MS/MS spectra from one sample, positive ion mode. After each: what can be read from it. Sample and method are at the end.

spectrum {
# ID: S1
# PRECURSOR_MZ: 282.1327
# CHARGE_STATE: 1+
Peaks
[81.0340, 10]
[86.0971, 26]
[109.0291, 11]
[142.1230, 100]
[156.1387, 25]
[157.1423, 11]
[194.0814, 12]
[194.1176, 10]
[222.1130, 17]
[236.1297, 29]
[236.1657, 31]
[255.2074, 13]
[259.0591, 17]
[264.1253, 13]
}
Best ion formula, uncertain: C14H20NO5+. RT = 10.7 min.
Annotated peaks: 236.1297 C13H18NO3+ (loss of CH2O2); 222.1130 C12H16NO3+ (loss of C2H4O2); 194.1176 C11H16NO2+ (loss of C3H4O3); 194.0814 C10H12NO3+ (loss of C4H8O2); 142.1230 C8H16NO+ (loss of C6H4O4); 109.0291 C6H5O2+ (loss of C8H15NO3); 86.0971 C5H12N+ (loss of C9H8O5); 81.0340 C5H5O+

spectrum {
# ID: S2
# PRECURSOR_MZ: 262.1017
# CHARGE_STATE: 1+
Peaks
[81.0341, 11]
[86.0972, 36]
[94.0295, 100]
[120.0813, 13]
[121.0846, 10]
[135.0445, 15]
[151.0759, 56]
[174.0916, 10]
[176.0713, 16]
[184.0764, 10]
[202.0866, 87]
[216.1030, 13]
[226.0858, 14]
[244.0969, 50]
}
Small ions: 120.0813 C8H10N+, 94.0295 C5H4NO+, 81.0341 C5H5O+. RT = 10.7 min

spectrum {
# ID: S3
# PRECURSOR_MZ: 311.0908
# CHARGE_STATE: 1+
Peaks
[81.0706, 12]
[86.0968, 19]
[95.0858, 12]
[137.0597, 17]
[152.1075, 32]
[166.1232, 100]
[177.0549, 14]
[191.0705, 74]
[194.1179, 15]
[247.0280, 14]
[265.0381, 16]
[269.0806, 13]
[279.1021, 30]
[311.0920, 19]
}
Neutral losses: C2H2O to 269.0806. Small ions: 166.1232 C10H16NO+, 152.1075 C9H14NO+, 95.0858 C7H11+, 86.0968 C5H12N+, 81.0706 C6H9+. Possible markers: 86.0968 (leucine or isoleucine immonium). RT = 10.8 min

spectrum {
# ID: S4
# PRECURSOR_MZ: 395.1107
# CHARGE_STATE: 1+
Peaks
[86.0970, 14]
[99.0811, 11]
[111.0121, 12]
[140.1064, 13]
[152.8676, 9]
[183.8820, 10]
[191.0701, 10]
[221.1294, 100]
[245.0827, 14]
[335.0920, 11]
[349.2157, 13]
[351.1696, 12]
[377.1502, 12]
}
Neutral losses: C2H4O2 to 335.0920. Small ions: 99.0811 C6H11O+, 86.0970 C5H12N+. RT = 10.8 min

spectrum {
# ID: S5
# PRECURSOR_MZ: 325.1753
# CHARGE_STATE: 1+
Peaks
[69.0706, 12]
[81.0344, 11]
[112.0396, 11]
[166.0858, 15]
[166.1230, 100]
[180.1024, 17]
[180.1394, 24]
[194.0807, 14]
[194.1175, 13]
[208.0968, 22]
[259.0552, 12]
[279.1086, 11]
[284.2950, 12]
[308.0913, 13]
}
Best ion formula, uncertain: C16H25N2O5+. This ion alone may not settle the call. RT = 10.8 min.
Annotated peaks: 208.0968 C11H14NO3+ (loss of C5H11NO2); 194.1175 C11H16NO2+ (loss of C5H9NO3); 180.1394 C11H18NO+ (loss of C5H7NO4); 180.1024 C10H14NO2+ (loss of C6H11NO3); 166.1230 C10H16NO+ (loss of C6H9NO4); 112.0396 C5H6NO2+; 81.0344 C5H5O+; 69.0706 C5H9+

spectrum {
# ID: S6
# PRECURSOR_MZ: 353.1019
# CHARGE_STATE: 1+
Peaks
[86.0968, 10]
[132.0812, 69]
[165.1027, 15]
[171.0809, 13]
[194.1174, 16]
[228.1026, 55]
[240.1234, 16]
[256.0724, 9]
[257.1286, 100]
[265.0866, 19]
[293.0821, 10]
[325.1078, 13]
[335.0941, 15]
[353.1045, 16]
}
Likely metal adduct ion. RT = 10.7 min

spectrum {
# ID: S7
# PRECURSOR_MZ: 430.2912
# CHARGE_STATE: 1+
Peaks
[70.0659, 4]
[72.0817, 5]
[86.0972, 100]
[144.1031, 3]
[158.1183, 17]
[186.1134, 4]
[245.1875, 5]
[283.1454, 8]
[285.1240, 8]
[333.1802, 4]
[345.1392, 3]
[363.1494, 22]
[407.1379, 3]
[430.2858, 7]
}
Likely formula C21H39N3O6 ([M+H]+, ion C21H40N3O6+). This ion alone may not settle the call. RT = 10.8 min.
Annotated peaks: 245.1875 C12H25N2O3+ (loss of C9H15NO3); 158.1183 C8H16NO2+; 86.0972 C5H12N+; 72.0817 C4H10N+

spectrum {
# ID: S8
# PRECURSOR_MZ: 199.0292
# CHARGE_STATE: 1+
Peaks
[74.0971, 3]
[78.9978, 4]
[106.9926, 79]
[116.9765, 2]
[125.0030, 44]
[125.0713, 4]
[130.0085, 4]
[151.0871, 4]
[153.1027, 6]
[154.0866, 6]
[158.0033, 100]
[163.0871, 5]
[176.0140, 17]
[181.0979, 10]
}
Unknown. RT = 10.8 min

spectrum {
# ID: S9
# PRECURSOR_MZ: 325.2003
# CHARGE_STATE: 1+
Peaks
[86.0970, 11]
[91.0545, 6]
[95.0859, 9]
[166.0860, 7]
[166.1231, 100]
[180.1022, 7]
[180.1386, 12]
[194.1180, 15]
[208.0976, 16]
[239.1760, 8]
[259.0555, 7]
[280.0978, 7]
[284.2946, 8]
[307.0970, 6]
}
Small ions: 166.1231 C10H16NO+, 95.0859 C7H11+, 91.0545 C7H7+, 86.0970 C5H12N+. RT = 10.8 min

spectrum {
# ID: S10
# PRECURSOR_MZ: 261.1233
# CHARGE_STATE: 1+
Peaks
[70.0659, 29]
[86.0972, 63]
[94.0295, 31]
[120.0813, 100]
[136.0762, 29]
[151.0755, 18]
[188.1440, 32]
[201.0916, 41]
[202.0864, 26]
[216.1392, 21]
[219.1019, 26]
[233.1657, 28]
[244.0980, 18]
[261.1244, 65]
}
Likely cyclo(tyrosyl-prolyl), O=C1NC(Cc2ccc(O)cc2)C(=O)N2CCCC12 or a close isomer (C14H16N2O3, [M+H]+). Class: Carboxylic acids and derivatives. RT = 10.8 min.
Annotated peaks: 261.1244 precursor; 244.0980 C14H14NO3+ (loss of NH3); 219.1019 C13H15O3+ (loss of CH2N2); 202.0864 C12H12NO2+ (loss of C2H5NO); 201.0916 C13H13O2+ (loss of CH4N2O); 151.0755 C9H11O2+ (loss of C5H6N2O); 136.0762 C8H10NO+ (loss of C6H7NO2); 120.0813 C8H10N+ (loss of C6H7NO3); 94.0295 C5H4NO+ (loss of C9H13NO2); 86.0972 C5H12N+ (loss of C9H5NO3); 70.0659 C4H8N+ (loss of C10H9NO3)
Ranked candidates for C14H16N2O3 [M+H]+: cyclo(tyrosyl-prolyl), O=C1NC(Cc2ccc(O)cc2)C(=O)N2CCCC12 0.10; none of these 0.90

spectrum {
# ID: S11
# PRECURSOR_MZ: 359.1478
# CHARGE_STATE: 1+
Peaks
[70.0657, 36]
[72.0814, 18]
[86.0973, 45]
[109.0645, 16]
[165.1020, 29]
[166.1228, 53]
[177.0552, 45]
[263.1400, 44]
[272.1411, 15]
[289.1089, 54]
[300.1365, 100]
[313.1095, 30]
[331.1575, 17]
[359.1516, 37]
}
Small ions: 86.0973 C5H12N+, 72.0814 C4H10N+, 70.0657 C4H8N+. Possible markers: 86.0973 (leucine or isoleucine immonium), 70.0657 (proline immonium). RT = 10.8 min

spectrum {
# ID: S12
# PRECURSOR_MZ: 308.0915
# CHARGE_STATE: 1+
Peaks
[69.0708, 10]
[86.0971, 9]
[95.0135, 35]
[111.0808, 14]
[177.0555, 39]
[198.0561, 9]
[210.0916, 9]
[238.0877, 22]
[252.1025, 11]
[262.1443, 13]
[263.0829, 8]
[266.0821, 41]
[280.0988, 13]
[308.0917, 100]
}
Best ion formula, uncertain: C18H14NO4+. RT = 10.8 min.
Annotated peaks: 308.0917 precursor; 280.0988 C17H14NO3+ (loss of CO); 266.0821 C16H12NO3+ (loss of C2H2O); 252.1025 C16H14NO2+ (loss of C2O2); 238.0877 C15H12NO2+ (loss of C3H2O2); 210.0916 C14H12NO+ (loss of C4H2O3); 198.0561 C12H8NO2+ (loss of C6H6O2); 177.0555 C10H9O3+ (loss of C8H5NO); 95.0135 C5H3O2+

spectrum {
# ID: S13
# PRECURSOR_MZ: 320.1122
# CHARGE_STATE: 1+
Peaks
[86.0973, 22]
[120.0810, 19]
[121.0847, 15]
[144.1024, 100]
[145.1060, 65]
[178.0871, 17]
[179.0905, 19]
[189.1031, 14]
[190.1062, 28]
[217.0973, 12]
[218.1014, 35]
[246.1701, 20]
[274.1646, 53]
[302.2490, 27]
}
Small ions: 144.1024 C7H14NO2+, 120.0810 C8H10N+, 86.0973 C5H12N+. Possible markers: 120.0810 (phenylalanine immonium), 86.0973 (leucine or isoleucine immonium). RT = 10.7 min

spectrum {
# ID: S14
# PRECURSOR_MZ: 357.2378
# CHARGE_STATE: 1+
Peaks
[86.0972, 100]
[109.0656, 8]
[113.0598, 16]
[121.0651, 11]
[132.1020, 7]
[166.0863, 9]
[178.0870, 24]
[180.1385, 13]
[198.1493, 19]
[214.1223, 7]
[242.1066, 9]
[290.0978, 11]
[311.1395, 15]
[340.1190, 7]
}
Small ions: 121.0651 C8H9O+, 113.0598 C6H9O2+, 109.0656 C7H9O+, 86.0972 C5H12N+. Possible markers: 86.0972 (leucine or isoleucine immonium). Tentative formulas, best first: C18H33N2O5+ (61% of fragment height). RT = 10.8 min

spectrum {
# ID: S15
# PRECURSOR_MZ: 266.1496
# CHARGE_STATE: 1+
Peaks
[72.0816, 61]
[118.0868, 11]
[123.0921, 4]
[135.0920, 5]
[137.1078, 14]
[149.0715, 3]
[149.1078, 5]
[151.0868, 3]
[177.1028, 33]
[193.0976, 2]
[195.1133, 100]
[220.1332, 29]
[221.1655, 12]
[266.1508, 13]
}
Neutral losses: C5H7NO3 to 137.1078. Tentative formulas, best first: C13H20N3O3+ (79% of fragment height). Assuming C13H20N3O3+: fragments: 195.1133 C10H15N2O2+, 177.1028 C10H13N2O+, 149.1078 C9H13N2+, 137.1078 C8H13N2+, 135.0920 C8H11N2+, 118.0868 C5H12NO2+, 72.0816 C4H10N+. RT = 10.7 min

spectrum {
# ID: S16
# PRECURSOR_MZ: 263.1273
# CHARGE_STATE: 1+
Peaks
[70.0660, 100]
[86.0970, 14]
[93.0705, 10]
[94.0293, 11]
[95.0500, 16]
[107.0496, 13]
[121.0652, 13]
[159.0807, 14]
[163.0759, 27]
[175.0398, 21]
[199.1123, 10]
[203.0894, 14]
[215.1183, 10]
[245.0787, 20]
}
Small ions: 159.0807 C11H11O+, 121.0652 C8H9O+, 107.0496 C7H7O+, 95.0500 C6H7O+, 93.0705 C7H9+, 86.0970 C5H12N+, 70.0660 C4H8N+. Possible markers: 70.0660 (proline immonium). RT = 10.7 min

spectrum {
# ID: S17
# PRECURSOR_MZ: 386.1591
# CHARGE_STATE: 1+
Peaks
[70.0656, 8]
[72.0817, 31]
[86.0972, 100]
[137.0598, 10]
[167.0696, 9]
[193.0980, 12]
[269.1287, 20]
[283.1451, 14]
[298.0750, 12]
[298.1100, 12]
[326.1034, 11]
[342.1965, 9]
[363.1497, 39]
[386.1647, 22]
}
Small ions: 86.0972 C5H12N+, 70.0656 C4H8N+. Possible markers: 86.0972 (leucine or isoleucine immonium). RT = 10.7 min

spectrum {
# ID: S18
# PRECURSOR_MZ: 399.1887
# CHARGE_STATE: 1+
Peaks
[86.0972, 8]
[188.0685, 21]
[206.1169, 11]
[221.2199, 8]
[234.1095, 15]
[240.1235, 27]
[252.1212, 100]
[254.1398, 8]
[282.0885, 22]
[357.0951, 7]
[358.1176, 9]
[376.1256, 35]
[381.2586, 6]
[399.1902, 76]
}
Small ions: 86.0972 C5H12N+. RT = 10.7 min

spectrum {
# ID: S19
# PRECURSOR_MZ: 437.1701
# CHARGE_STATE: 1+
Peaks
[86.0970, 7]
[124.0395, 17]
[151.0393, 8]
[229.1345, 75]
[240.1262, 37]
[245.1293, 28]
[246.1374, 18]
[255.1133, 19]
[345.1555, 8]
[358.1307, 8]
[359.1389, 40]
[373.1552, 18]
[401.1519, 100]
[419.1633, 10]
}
Best ion formula, uncertain: C24H25N2O6+. A better scan would help confirm this. RT = 10.7 min.
Annotated peaks: 419.1633 C24H23N2O5+ (loss of H2O); 401.1519 C24H21N2O4+ (loss of 2 H2O); 373.1552 C23H21N2O3+ (loss of CH2O2 + H2O); 359.1389 C19H21NO6+•; 358.1307 C19H20NO6+ (loss of C5H5N); 255.1133 C15H15N2O2+ (loss of C9H10O4); 246.1374 C14H18N2O2+•; 245.1293 C14H17N2O2+ (loss of C10H8O4); 240.1262 C15H16N2O+•; 229.1345 C14H17N2O+; 151.0393 C8H7O3+; 124.0395 C6H6NO2+; 86.0970 C5H12N+

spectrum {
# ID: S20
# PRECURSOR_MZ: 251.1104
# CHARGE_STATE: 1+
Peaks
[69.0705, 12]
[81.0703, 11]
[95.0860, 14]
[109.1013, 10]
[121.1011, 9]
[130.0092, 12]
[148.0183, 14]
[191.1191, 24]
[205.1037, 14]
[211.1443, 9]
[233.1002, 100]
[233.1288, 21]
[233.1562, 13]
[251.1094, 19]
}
Neutral losses: H2O to 233.1002. Small ions: 109.1013 C8H13+, 95.0860 C7H11+, 81.0703 C6H9+, 69.0705 C5H9+. Tentative formulas, best first: C14H19O2S+ (45% of fragment height). RT = 10.7 min

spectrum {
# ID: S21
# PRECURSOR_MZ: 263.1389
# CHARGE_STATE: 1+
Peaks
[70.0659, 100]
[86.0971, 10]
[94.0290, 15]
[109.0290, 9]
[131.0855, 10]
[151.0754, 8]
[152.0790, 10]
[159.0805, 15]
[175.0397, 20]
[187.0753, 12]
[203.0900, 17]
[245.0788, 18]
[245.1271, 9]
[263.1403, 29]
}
Likely formula C14H18N2O3 ([M+H]+, ion C14H19N2O3+). RT = 10.7 min.
Annotated peaks: 263.1403 precursor; 187.0753 C12H11O2+ (loss of C2H8N2O); 175.0397 C10H7O3+ (loss of C4H12N2); 159.0805 C11H11O+ (loss of C3H8N2O2); 151.0754 C9H11O2+ (loss of C5H8N2O); 131.0855 C10H11+ (loss of C4H8N2O3); 109.0290 C6H5O2+ (loss of C8H14N2O); 94.0290 C5H4NO+ (loss of C9H15NO2); 86.0971 C5H12N+ (loss of C9H7NO3); 70.0659 C4H8N+ (loss of C10H11NO3)
Ranked candidates for C14H18N2O3 [M+H]+: Prolylyphenylalanine, O=C(O)C(Cc1ccccc1)NC(=O)C1CCCN1 0.18; none of these 0.82

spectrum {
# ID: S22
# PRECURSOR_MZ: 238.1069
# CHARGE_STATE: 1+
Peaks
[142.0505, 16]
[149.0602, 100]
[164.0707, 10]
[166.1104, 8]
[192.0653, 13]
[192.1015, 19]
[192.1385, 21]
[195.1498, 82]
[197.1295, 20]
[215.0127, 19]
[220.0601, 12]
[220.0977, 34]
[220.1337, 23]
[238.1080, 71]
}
Best ion formula, uncertain: C12H16NO4+. RT = 10.7 min

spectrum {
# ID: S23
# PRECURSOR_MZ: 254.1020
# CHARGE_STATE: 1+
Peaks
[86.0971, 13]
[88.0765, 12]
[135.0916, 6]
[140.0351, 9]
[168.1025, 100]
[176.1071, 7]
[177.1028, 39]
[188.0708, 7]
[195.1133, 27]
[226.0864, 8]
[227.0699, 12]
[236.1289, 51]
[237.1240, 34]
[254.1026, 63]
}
The ion is C12H16NO5+. This ion alone may not settle the call. RT = 10.8 min

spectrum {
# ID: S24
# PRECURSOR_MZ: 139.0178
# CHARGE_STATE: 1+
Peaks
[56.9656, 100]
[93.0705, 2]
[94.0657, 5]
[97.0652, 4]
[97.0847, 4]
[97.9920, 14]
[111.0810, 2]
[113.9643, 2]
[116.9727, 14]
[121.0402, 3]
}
Probably not a sample metabolite as such: calcium adduct ion, CaC4H7N2O+. RT = 10.8 min

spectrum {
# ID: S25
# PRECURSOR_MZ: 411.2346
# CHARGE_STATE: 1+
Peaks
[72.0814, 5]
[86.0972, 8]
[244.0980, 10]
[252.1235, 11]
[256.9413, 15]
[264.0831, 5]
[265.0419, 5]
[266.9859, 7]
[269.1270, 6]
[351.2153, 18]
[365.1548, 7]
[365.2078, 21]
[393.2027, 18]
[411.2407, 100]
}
Neutral losses: C2H4O2 to 351.2153. Small ions: 86.0972 C5H12N+, 72.0814 C4H10N+. Possible markers: 86.0972 (leucine or isoleucine immonium). RT = 10.7 min

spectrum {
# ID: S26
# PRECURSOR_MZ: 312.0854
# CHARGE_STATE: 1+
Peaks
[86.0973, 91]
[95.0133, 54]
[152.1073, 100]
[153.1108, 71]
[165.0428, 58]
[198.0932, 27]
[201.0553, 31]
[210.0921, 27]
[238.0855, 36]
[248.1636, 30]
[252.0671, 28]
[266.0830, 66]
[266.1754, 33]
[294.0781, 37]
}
Neutral losses: C2H2O3 to 238.0855. Small ions: 152.1073 C9H14NO+, 95.0133 C5H3O2+, 86.0973 C5H12N+. Possible markers: 86.0973 (leucine or isoleucine immonium). RT = 10.7 min

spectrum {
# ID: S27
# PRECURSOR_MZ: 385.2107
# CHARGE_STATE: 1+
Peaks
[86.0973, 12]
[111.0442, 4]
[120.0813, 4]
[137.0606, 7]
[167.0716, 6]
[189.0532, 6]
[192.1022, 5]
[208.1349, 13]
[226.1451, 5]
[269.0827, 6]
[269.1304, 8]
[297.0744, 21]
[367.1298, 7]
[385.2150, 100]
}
Small ions: 167.0716 C9H11O3+, 137.0606 C8H9O2+, 120.0813 C8H10N+, 111.0442 C6H7O2+, 86.0973 C5H12N+. Possible markers: 120.0813 (phenylalanine immonium), 86.0973 (leucine or isoleucine immonium). RT = 10.7 min

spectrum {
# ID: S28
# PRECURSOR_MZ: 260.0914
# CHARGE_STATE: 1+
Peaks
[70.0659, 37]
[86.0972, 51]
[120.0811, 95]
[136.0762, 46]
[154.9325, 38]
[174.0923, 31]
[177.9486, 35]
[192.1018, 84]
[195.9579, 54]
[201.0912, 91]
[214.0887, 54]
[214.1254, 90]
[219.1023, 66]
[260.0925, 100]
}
Best ion formula, uncertain: C14H14NO4+. Possibly formed in the source. RT = 10.7 min

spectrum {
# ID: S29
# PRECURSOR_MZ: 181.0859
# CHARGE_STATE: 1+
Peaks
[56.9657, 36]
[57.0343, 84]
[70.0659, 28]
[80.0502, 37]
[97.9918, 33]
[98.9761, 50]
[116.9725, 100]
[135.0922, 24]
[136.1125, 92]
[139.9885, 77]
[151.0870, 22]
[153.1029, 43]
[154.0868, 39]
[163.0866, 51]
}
Small ions: 151.0870 C8H11N2O+, 135.0922 C8H11N2+, 70.0659 C4H8N+. Possible markers: 70.0659 (proline immonium). RT = 10.7 min

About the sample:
Source given for the study: cereal vinegar sediment (food)
Acquired on: Q Exactive HF-X
Extract: 80% methanol
Method: positive mode, HSS T3, Q Exactive HF-X
Material: cereal vinegar sediment
Study: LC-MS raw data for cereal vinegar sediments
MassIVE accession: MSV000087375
